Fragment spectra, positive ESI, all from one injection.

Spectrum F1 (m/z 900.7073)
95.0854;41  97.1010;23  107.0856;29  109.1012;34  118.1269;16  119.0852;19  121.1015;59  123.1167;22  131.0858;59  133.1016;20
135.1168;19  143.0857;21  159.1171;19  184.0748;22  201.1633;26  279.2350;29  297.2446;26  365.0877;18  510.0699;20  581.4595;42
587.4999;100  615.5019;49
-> Best ion formula, uncertain: C58H94NO6+. (p = 0.82) The spectrum may be mixed. Eluted at 19.3 min. Energy setting: 30.
Peak assignments: 581.4595 C41H59NO+•; 297.2446 C21H31N+•; 201.1633 C15H21+; 184.0748 C12H10NO+; 159.1171 C12H15+; 143.0857 C11H11+; 135.1168 C10H15+; 133.1016 C10H13+; 131.0858 C10H11+; 123.1167 C9H15+; 121.1015 C9H13+; 119.0852 C9H11+; 109.1012 C8H13+; 107.0856 C8H11+; 97.1010 C7H13+; 95.0854 C7H11+

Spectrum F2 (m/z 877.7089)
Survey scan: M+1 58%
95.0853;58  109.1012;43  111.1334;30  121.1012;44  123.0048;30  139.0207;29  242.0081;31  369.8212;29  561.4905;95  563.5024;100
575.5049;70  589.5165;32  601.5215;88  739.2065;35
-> Ion formula C56H94NO6+; adduct and structure open. What was isolated is the M+1 isotope of that ion. (p = 0.98). Eluted at 19.5 min. Energy setting: 30.

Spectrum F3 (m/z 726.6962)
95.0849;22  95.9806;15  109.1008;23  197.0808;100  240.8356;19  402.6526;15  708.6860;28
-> Best ion formula, uncertain: C45H92NO5+. Eluted at 19.5 min. Energy setting: 30.

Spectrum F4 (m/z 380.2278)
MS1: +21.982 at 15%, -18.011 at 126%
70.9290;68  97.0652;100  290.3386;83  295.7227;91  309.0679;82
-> Best ion formula, uncertain: C17H34NO8+. This ion alone may not settle the call. Some main peaks are unassigned, so the spectrum may be mixed. Eluted at 19.5 min. Energy setting: 30.

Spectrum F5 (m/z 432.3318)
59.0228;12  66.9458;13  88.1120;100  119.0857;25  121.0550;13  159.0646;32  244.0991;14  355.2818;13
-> Tentative formulas, best first: C23H46NO6+ (score 0.79, explains 54%). If C23H46NO6+: peaks explained: 159.0646 C7H11O4+, 119.0857 C9H11+, 88.1120 C5H14N+. The spectrum may be mixed. Eluted at 19.3 min. Energy setting: 30.

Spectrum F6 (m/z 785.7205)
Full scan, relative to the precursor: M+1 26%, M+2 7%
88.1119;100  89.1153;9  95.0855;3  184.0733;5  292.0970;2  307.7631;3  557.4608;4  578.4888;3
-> Best ion formula, uncertain: C51H94NO4+. What was isolated is the M+1 isotope of that ion. (p = 0.73). Eluted at 19.3 min. Energy setting: 30.

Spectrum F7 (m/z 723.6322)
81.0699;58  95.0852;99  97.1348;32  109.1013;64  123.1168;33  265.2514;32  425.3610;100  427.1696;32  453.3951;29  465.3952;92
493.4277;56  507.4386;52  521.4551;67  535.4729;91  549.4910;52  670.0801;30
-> Best ion formula, uncertain: C44H84NO6+. Eluted at 19.5 min. Energy setting: 30.

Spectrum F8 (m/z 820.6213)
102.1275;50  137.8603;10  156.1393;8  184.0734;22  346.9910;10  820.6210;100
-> Ion C48H87NO7P+, likely [M+H]+ of C48H86NO7P; structure open. Likely class: Glycerophospholipids. (p = 0.72) The spectrum may be mixed. Eluted at 19.5 min. Energy setting: 30.
Peak assignments: 820.6210 precursor; 184.0734 C5H15NO4P+; 102.1275 C6H16N+

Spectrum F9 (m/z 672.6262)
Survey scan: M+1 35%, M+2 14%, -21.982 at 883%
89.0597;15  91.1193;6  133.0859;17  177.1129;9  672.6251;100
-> A weak lead: Cer 42:1;O2, C42H83NO3, [M+Na]+. This ion alone may not settle the call. (p = 0.67). Eluted at 19.2 min. Energy setting: 30.

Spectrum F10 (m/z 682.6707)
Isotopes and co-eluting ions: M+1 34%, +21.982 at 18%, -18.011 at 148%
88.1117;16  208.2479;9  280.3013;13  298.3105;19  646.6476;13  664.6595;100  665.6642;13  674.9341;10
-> A weak lead: Cer 43:0;O3, C43H87NO4, [M+H]+. (p = 0.59). Eluted at 19.5 min. Energy setting: 30.
Peak assignments: 664.6595 C43H86NO3+ (H2O lost); 646.6476 C43H84NO2+ (2 H2O lost); 298.3105 C19H40NO+; 88.1117 C5H14N+

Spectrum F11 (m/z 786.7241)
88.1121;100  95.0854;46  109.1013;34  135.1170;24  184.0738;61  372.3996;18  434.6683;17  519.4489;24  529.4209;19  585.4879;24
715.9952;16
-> Small ions: 135.1170 C10H15+, 109.1013 C8H13+, 95.0854 C7H11+, 88.1121 C5H14N+. The spectrum may be mixed. Eluted at 19.4 min. Energy setting: 30.

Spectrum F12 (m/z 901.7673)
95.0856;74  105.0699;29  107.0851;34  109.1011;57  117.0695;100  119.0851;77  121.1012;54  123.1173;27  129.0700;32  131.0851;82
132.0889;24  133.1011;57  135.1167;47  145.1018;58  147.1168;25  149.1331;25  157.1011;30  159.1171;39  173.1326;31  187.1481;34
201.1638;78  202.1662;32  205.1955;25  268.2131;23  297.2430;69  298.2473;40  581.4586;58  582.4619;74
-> Ion formula C56H102NO7+; adduct and structure open. What was isolated is the M+1 isotope of that ion. (p = 0.92) The spectrum may be mixed. Eluted at 19.5 min. Energy setting: 30.

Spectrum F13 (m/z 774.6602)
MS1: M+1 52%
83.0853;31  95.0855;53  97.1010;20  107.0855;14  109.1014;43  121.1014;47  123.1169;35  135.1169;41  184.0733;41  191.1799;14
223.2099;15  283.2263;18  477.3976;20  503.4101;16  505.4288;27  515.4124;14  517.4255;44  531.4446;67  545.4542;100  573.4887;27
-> Small ions: 135.1169 C10H15+, 123.1169 C9H15+, 121.1014 C9H13+, 109.1014 C8H13+, 107.0855 C8H11+, 97.1010 C7H13+, 95.0855 C7H11+, 83.0853 C6H11+. Eluted at 19.4 min. Energy setting: 30.

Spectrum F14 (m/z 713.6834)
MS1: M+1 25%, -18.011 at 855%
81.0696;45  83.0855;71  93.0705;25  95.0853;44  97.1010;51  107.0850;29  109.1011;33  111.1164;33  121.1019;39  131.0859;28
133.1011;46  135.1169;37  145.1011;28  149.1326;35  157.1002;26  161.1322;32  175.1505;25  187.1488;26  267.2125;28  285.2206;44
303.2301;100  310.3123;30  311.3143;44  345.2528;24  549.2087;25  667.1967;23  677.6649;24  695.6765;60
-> Best ion formula, uncertain: C44H90NO5+. What was isolated is the M+1 isotope of that ion. (p = 0.81). Eluted at 19.4 min. Energy setting: 30.

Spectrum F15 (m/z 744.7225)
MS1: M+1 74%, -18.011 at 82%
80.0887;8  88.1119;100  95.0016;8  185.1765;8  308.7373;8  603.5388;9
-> Tentative formulas, best first: C49H94NO3+ (score 0.61, explains 53%). Small ions: 88.1119 C5H14N+. Eluted at 19.2 min. Energy setting: 30.

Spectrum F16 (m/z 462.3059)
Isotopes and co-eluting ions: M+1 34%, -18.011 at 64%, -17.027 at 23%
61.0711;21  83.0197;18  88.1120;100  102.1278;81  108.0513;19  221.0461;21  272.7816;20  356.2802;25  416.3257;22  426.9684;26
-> Tentative formulas, best first: C23H44NO8+ (score 0.52, explains 42%). Small ions: 102.1278 C6H16N+, 88.1120 C5H14N+. Eluted at 19.4 min. Energy setting: 30.

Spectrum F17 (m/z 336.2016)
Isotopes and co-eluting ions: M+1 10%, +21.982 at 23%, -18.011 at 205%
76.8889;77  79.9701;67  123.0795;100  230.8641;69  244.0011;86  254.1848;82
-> Best ion formula, uncertain: C15H30NO7+. This ion alone may not settle the call. Some main peaks are unassigned, so the spectrum may be mixed. Eluted at 19.3 min. Energy setting: 30.

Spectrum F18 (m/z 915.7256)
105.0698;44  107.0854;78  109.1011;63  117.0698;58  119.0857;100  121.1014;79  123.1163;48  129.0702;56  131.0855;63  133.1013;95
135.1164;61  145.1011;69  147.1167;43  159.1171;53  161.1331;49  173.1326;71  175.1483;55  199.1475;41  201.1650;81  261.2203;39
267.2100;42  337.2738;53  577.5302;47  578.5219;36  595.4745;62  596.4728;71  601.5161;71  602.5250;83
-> Best ion formula, uncertain: C59H96NO6+. What was isolated is the M+1 isotope of that ion. (p = 0.74) The spectrum may be mixed. Eluted at 19.4 min. Energy setting: 30.

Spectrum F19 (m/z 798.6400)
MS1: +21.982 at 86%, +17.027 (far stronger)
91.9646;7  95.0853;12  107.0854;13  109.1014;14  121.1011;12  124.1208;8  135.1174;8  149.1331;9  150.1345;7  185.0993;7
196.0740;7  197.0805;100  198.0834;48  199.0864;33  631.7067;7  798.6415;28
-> Small ions: 121.1011 C9H13+, 109.1014 C8H13+, 107.0854 C8H11+, 95.0853 C7H11+. Eluted at 19.5 min. Energy setting: 30.

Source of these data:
Sample origin: Caenorhabditis elegans
MS platform: Thermo Orbitrap ID-X Tribrid
Sample metadata: method: positive mode lipidomics, C18; medium: NGM plates with OP50, 51 mM NaCl; genotype: wild type; material: whole worms (day 1 adults); time: day 1 adult; chromatography: Reversed phase; Thermo Accucore Vanquish C18+ UHPLC (100 x 2.1mm, 1.5um)
Data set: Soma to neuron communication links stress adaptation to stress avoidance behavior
